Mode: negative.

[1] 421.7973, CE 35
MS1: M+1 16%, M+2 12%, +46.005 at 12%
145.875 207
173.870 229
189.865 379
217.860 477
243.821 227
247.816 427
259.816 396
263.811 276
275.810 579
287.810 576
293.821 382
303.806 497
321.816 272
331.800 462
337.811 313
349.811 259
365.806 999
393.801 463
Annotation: Reads as inorganic or metal-containing ion. (p = 0.65). Elutes at 0.1 min.

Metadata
Species: Homo sapiens
MS platform: Thermo Orbitrap Fusion Lumos Tribrid
Study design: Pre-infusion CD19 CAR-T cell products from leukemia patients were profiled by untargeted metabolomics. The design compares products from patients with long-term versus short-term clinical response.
Run details: material: pre-infusion CD19 CAR-T cells; clinical group: leukemia; method: reversed-phase negative mode; sample source: CAR-T cells; outcome: Short term responders
Project: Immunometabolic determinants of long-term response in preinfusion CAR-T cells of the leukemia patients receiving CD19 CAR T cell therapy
